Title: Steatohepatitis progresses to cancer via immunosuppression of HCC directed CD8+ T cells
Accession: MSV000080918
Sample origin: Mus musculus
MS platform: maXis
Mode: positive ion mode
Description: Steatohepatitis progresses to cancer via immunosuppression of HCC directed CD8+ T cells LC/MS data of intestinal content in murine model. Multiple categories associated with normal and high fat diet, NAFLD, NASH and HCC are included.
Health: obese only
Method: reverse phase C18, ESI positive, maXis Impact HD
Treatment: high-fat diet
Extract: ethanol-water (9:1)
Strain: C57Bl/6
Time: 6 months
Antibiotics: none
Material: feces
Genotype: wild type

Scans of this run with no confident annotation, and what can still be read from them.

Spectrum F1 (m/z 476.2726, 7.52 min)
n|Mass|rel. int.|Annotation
1|476.2758|100|precursor
2|433.2311|57|C19H39NaO7P+
3|415.2226|15|C19H37NaO6P+
4|313.2722|12|
5|434.2254|11|
6|473.2880|6|
7|353.2631|6|
8|455.3480|5|
9|195.0008|4|
10|136.9312|4|
11|145.9946|4|
12|472.7612|3|
13|297.2466|3|
14|435.2374|3|
15|467.2079|3|
16|473.7637|3|
17|474.2654|3|
18|314.2753|3|
19|436.1992|3|
20|252.9266|3|
21|423.3234|3|
22|430.1830|3|
23|177.1078|3|
24|406.8464|3|
25|217.1612|3|
26|460.2808|3|
27|457.2950|3|
28|249.1591|3|
Call: Likely the lipid LPE 16:0 (C21H44NO7P, [M+Na]+).

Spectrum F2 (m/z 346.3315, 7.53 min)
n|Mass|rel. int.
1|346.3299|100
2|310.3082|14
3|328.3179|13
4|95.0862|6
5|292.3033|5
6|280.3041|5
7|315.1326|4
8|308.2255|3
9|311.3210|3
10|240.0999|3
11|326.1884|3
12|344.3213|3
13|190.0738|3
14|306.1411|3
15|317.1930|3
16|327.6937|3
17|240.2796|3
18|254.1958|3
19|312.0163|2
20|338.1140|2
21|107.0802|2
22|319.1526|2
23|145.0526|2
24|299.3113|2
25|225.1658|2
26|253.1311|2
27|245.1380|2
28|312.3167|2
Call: Ion formula probably C20H44NO3+.

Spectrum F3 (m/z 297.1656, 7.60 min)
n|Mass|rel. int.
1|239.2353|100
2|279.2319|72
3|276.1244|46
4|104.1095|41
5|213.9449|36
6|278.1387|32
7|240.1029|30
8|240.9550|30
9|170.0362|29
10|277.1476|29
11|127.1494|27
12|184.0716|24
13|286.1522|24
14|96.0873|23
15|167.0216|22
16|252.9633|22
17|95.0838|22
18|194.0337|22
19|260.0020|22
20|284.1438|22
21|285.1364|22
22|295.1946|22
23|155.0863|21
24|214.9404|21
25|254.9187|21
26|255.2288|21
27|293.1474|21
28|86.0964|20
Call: Low-mass fragments fit 86.0964 C5H12N+.

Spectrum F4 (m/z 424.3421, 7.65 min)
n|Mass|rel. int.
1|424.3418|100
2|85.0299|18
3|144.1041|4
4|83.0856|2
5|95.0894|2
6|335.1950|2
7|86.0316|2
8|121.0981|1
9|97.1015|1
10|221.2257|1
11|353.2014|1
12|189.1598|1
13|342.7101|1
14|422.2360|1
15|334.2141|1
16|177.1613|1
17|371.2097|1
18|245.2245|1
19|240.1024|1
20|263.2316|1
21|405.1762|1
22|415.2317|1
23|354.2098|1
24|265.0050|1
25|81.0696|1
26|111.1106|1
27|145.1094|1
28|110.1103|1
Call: Ion formula C25H46NO4+; adduct and structure open. This scan alone may not settle the call.

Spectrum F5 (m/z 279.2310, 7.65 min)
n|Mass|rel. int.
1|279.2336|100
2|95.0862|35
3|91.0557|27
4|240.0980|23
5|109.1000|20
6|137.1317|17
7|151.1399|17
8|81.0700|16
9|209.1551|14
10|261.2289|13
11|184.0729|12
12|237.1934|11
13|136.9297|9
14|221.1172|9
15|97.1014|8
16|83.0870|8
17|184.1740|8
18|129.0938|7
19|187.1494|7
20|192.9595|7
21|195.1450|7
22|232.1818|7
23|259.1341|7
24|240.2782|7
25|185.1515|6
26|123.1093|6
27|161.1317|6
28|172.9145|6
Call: Low-mass fragments fit 97.1014 C7H13+, 95.0862 C7H11+, 81.0700 C6H9+.

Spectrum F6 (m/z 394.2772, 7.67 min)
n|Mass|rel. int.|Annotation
1|122.0265|100|C3H8NO2S+
2|149.1327|68|C11H17+
3|81.0703|54|C6H9+
4|95.0871|45|
5|121.1013|39|C9H13+
6|109.1021|38|C8H13+
7|135.1173|35|C10H15+
8|394.2766|32|precursor
9|107.0891|29|
10|119.0874|27|
11|203.1806|24|C15H23+
12|124.1232|20|
13|97.1044|19|
14|161.1293|19|
15|205.2001|18|
16|273.2534|15|
17|191.1871|15|
18|105.0692|14|C8H9+
19|179.9694|14|
20|189.1643|14|C14H21+
21|341.6746|13|
22|93.0739|13|
23|304.2627|12|C20H34NO+
24|82.0764|12|
25|348.6950|12|
26|88.0227|11|
27|287.2008|11|C19H27O2+
28|331.1886|11|
Call: C23H40NO2S+; most likely C23H39NO2S as [M+H]+. No structure assigned. Likely class: Prenol lipids.
Chance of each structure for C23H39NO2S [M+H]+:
S-geranylgeranyl-cysteine, CC(C)=CCCC(C)=CCCC(C)=CCCC(C)=CCSCC(N)C(=O)O 0.38
something else 0.62

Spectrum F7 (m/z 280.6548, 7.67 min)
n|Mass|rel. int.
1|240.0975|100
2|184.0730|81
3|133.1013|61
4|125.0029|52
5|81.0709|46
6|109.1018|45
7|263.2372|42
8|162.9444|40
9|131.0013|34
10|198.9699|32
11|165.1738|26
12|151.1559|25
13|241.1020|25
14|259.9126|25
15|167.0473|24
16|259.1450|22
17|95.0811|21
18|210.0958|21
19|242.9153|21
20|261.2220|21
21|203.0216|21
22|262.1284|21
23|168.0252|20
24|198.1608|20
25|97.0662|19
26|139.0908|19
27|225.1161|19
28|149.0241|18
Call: Reads as inorganic or metal-containing ion. This scan alone may not settle the call.

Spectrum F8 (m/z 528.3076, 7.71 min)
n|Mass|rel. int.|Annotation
1|528.3075|100|precursor
2|387.2885|43|C25H39O3+
3|510.2979|27|C27H45NO6P+
4|388.2914|12|
5|511.3065|11|C27H46NO6P+•
6|313.2542|9|C22H33O+
7|98.9873|7|
8|145.0998|7|
9|356.2945|6|C24H38NO+
10|126.0239|6|
11|304.1613|6|
12|525.3698|6|
13|426.1910|5|
14|526.3311|5|
15|509.3878|5|
16|223.1667|5|
17|525.2818|5|
18|107.0865|5|C8H11+
19|135.0765|4|
20|131.0830|4|
21|522.3182|4|
22|216.0687|4|
23|319.2243|4|
24|269.2291|4|
25|521.7279|4|
26|184.0710|4|
27|146.1107|3|
28|526.2971|3|
Call: Ion formula probably C27H47NO7P+. Likely class: Glycerophospholipids.

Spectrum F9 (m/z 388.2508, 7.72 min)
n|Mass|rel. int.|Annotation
1|126.0223|100|C2H8NO3S+
2|388.2504|77|precursor
3|263.2403|28|
4|278.1403|15|
5|81.0720|13|
6|386.3295|12|
7|295.1620|11|
8|108.0110|10|C2H6NO2S+
9|353.2641|10|
10|109.1024|9|
11|371.2695|9|
12|99.0786|8|
13|132.9878|8|
14|386.2496|8|
15|256.1449|7|
16|264.2578|7|
17|351.2611|7|
18|76.8713|6|
19|82.0778|6|
20|160.0894|6|
21|367.7458|6|
22|334.1577|6|
23|314.2349|6|
24|95.0901|6|
25|128.0171|6|C5H6NOS+
26|186.0604|6|
27|222.0862|6|
28|233.1006|6|
Call: A weak lead: FA 18:2 amide of taurine, C20H37NO4S, [M+H]+.

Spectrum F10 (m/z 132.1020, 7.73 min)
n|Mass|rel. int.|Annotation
1|86.0969|100|C5H12N+
2|132.1008|58|precursor
3|116.9775|6|
4|121.9709|6|
5|97.0179|5|
6|111.0217|5|
7|87.1007|5|
8|112.0166|5|
9|116.0697|3|
10|123.9669|3|
11|87.9530|2|
Call: C6H14NO2+; most likely C6H13NO2 as [M+H]+. No structure assigned. Likely class: Carboxylic acids and derivatives. This scan alone may not settle the call.
Chance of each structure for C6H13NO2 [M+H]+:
Leucine, CC(C)CC(N)C(=O)O 0.27
something else 0.73

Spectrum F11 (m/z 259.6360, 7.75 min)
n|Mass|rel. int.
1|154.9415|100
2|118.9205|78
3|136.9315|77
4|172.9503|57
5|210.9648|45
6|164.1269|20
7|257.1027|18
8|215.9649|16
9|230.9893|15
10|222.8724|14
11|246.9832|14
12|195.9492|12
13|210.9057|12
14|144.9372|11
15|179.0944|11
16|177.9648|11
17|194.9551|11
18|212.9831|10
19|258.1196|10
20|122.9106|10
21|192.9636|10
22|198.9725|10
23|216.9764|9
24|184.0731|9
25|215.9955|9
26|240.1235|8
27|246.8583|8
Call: Reads as inorganic or metal-containing ion.

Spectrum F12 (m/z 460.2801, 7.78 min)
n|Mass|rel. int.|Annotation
1|460.2805|100|
2|417.2395|66|C19H39NaO6P+
3|176.9924|13|C3H7NaO5P+
4|451.2144|8|
5|399.2226|7|
6|418.2388|7|
7|457.7737|7|
8|154.9424|6|
9|457.2699|6|
10|433.2044|4|
11|337.2687|4|
12|210.9663|3|
13|136.9304|3|
14|145.9973|2|
15|419.2525|2|
16|436.2408|2|
17|263.2356|2|
18|198.9707|2|
19|377.6873|2|
20|400.2210|2|
21|437.7587|2|
22|458.3582|2|
23|228.9785|2|
24|136.0785|2|
25|284.2889|2|
26|285.3022|2|
27|172.9517|2|
28|420.2098|2|
Call: A weak lead: LPE O-16:1, C21H44NO6P, [M+Na]+.

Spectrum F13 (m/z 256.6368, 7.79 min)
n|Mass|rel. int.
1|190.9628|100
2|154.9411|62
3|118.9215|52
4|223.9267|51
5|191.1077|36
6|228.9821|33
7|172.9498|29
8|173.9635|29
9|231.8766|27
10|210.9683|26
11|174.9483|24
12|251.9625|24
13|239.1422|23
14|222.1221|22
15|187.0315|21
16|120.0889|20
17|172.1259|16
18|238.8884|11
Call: Reads as inorganic or metal-containing ion.

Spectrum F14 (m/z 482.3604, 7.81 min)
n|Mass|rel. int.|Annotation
1|482.3601|100|precursor
2|480.3441|40|
3|104.1074|36|C5H14NO+
4|184.0727|25|C5H15NO4P+
5|124.9999|10|C2H6O4P+
6|86.0975|5|C5H12N+
7|240.0988|3|C8H19NO5P+
8|181.0249|2|
9|185.0756|2|
10|105.1107|2|
11|166.0629|2|C5H13NO3P+
12|313.2761|2|
13|75.0457|1|
14|464.3483|1|
15|339.2890|1|
Call: Likely the lipid LPC O-16:0 (C24H52NO6P, [M+H]+).

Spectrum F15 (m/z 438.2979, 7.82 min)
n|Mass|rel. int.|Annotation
1|438.2979|100|precursor
2|266.2843|44|C18H36N+
3|284.2937|11|
4|267.2867|9|
5|364.2581|4|
6|420.2836|4|
7|155.0092|3|
8|395.2516|2|
9|198.0510|2|
10|285.2958|1|
11|365.2641|1|
12|98.9845|1|
13|421.2928|1|
14|142.0167|1|
15|396.2615|1|
16|269.1690|1|
17|290.1448|1|
18|266.2343|1|
19|357.2756|1|
20|327.1074|1|
21|346.2458|1|
22|297.2802|1|
Call: A weak lead: LPE O-16:1, C21H44NO6P, [M+H]+. This scan alone may not settle the call.

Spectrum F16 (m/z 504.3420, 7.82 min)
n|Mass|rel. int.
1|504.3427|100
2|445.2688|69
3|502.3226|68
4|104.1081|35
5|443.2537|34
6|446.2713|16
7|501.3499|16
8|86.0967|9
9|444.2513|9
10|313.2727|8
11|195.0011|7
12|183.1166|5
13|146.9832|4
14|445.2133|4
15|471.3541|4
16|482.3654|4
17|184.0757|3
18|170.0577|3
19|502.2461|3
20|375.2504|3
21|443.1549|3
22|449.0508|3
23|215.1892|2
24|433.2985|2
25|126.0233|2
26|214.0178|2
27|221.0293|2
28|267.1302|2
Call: Ion formula C24H52NNaO6P+; adduct and structure open. This scan alone may not settle the call.

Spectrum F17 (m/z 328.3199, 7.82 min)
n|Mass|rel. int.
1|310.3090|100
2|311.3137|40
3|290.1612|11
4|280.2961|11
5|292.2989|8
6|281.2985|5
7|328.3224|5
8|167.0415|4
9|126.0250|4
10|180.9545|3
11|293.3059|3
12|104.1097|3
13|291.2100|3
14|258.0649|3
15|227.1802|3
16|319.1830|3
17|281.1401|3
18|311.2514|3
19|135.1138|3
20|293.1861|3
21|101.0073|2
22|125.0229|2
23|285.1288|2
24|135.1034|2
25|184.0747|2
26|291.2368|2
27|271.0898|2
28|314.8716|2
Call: Ion formula probably C20H42NO2+.

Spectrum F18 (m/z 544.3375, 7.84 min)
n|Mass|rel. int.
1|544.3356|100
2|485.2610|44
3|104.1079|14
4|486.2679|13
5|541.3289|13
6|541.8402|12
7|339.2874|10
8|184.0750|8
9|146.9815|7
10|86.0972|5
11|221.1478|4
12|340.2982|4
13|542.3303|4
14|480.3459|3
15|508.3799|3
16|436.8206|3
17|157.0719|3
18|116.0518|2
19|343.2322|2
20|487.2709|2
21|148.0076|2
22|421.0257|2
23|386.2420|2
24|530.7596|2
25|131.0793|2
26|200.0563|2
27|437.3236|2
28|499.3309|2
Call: Ion formula C26H52NNaO7P+; adduct and structure open.

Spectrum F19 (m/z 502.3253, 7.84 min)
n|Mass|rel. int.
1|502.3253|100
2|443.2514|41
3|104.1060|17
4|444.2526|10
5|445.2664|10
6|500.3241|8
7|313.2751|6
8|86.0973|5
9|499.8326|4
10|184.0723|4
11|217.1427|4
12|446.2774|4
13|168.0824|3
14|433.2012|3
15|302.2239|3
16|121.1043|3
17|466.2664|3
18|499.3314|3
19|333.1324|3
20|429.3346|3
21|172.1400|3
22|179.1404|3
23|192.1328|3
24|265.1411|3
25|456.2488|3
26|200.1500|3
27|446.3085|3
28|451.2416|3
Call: Ion formula C24H50NNaO6P+; adduct and structure open.
